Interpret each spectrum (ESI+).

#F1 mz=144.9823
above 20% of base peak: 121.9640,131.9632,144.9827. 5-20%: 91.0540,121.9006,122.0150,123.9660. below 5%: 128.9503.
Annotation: Likely inorganic or metal-containing ion. Retention time: 173 s.

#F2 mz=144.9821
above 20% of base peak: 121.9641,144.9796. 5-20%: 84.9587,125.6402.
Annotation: Ion formula probably C5H2N2NaS+. A better scan would help confirm this. Some main peaks are unassigned, so the spectrum may be mixed. Retention time: 204 s.

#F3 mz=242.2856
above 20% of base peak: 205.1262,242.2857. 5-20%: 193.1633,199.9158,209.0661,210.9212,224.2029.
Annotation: Ion formula probably C16H36N+. A better scan would help confirm this. Retention time: 211 s.

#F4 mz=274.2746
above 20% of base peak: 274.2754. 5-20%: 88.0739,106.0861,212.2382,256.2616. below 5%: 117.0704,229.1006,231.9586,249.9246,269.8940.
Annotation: Tentatively Lauryldiethanolamine, CCCCCCCCCCCCN(CCO)CCO or a related isomer (C16H35NO2, [M+H]+). Retention time: 231 s.
Possible structures for C16H35NO2 [M+H]+ (probability): 0.53 Lauryldiethanolamine, CCCCCCCCCCCCN(CCO)CCO; 0.47 none of these

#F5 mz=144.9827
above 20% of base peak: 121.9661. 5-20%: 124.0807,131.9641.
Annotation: Ion formula probably C5H2N2NaS+. Some main peaks are unassigned, so the spectrum may be mixed. Retention time: 257 s.

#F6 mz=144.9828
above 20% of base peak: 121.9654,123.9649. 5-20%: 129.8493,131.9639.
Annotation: Ion formula probably C5H2N2NaS+. A better scan would help confirm this. Some main peaks are unassigned, so the spectrum may be mixed. Retention time: 313 s.

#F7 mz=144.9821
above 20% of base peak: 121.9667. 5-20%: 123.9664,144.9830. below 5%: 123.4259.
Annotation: Ion formula probably C2H7ClO3P+. A better scan would help confirm this. Some main peaks are unassigned, so the spectrum may be mixed. Retention time: 411 s.

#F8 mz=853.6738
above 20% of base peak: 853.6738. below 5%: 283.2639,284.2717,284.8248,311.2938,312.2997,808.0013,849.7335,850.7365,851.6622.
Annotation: Ion formula probably C48H94NaO10+. This ion alone may not settle the call. Retention time: 433 s.

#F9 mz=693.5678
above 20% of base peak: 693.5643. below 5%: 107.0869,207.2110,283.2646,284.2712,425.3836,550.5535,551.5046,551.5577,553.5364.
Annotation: No confident match or formula. Retention time: 455 s.

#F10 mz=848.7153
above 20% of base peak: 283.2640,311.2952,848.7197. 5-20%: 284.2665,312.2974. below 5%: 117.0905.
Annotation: Fragment formulas: 311.2952 C20H39O2+, 283.2640 C18H35O2+. Tentatively CCCCCCCCCCCCCCCCCC(=O)OCCOCCOCCOCCOCCOCCOCCOC(=O)CCCCCCCCCCCCCCC or a related isomer (C48H94O10, [M+NH4]+). Likely class: Glycerolipids. Retention time: 459 s.
Possible structures for C48H94O10 [M+NH4]+ (probability): 0.44 CCCCCCCCCCCCCCCCCC(=O)OCCOCCOCCOCCOCCOCCOCCOC(=O)CCCCCCCCCCCCCCC; 0.56 none of these

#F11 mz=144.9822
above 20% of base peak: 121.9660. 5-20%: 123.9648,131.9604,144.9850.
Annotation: Likely inorganic or metal-containing ion. Retention time: 469 s.

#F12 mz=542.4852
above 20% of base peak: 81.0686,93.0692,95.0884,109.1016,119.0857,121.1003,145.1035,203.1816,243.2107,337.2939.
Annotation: Unassigned. Retention time: 487 s.

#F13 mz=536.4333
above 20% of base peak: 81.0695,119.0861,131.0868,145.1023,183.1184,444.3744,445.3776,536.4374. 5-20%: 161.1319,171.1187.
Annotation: No annotation. Retention time: 489 s.

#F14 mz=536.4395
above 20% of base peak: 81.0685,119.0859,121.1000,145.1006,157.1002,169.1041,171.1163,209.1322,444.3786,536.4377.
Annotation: No annotation. Retention time: 490 s.

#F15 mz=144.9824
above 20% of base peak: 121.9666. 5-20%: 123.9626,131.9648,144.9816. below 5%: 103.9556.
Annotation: Likely inorganic or metal-containing ion. Retention time: 500 s.

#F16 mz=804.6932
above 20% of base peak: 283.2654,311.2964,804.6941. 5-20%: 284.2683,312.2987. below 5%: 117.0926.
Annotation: Ion formula probably C46H94NO9+. This ion alone may not settle the call. Retention time: 512 s.

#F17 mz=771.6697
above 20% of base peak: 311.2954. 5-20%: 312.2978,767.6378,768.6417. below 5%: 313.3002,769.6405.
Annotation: Tentatively CCCCCCCCCCCCCCCCCC(=O)OCCOCCOCCOCCOCCOC(=O)CCCCCCCCCCCCCCCCC or a related isomer (C46H90O8, [M+H]+). Retention time: 528 s.
Possible structures for C46H90O8 [M+H]+ (probability): 0.55 CCCCCCCCCCCCCCCCCC(=O)OCCOCCOCCOCCOCCOC(=O)CCCCCCCCCCCCCCCCC; 0.45 none of these

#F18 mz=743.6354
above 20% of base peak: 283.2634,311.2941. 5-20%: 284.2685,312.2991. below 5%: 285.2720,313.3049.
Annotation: Peaks explained: 311.2941 C20H39O2+, 283.2634 C18H35O2+. Ion formula probably C44H87O8+. Retention time: 542 s.
Possible structures for C44H86O8 [M+H]+ (probability): 0.45 CCCCCCCCCCCCCCCCCC(=O)OCCOCCOCCOCCOCCOC(=O)CCCCCCCCCCCCCCC; 0.55 none of these

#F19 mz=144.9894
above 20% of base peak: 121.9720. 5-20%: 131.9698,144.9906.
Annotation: Likely inorganic or metal-containing ion. Retention time: 591 s.

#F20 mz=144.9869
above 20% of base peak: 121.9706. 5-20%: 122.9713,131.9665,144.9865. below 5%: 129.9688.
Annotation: Likely inorganic or metal-containing ion. Retention time: 593 s.

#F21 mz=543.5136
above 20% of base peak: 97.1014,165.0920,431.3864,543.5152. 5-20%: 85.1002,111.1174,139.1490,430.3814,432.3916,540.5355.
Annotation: No confident match or formula. Retention time: 601 s.

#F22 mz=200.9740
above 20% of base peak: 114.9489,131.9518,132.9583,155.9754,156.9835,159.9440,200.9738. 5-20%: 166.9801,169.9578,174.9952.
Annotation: Likely inorganic or metal-containing ion. Retention time: 609 s.

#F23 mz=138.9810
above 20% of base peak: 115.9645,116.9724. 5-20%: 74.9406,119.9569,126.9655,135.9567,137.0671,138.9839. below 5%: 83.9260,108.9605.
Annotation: Likely inorganic or metal-containing ion. Retention time: 613 s.

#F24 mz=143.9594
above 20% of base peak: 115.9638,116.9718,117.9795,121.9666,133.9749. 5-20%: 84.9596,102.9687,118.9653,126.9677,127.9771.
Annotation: Likely inorganic or metal-containing ion. Retention time: 616 s.

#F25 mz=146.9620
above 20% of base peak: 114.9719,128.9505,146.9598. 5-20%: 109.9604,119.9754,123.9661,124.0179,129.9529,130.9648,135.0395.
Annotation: Likely inorganic or metal-containing ion. Retention time: 629 s.

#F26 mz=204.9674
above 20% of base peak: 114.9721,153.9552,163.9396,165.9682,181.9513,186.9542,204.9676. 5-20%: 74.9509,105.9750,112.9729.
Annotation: Likely inorganic or metal-containing ion. A better scan would help confirm this. Retention time: 655 s.

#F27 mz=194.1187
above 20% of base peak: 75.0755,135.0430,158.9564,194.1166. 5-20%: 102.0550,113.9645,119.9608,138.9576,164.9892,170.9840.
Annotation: Ion formula probably C11H16NO2+. A better scan would help confirm this. Retention time: 673 s.

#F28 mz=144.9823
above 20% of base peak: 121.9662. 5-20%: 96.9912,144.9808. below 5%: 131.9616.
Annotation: Ion formula probably C5H2N2NaS+. A better scan would help confirm this. Some main peaks are unassigned, so the spectrum may be mixed. Retention time: 678 s.

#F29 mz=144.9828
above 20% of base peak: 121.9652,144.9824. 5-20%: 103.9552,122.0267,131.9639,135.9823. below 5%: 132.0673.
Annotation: Ion formula probably C5H2N2NaS+. A better scan would help confirm this. Some main peaks are unassigned, so the spectrum may be mixed. Retention time: 731 s.

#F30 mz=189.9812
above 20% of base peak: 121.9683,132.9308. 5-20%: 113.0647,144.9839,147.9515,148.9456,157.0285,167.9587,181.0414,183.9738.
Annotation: Likely inorganic or metal-containing ion. A better scan would help confirm this. Retention time: 770 s.

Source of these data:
MS platform: maXis
Run type: blank
Title: AMG 500 09202016
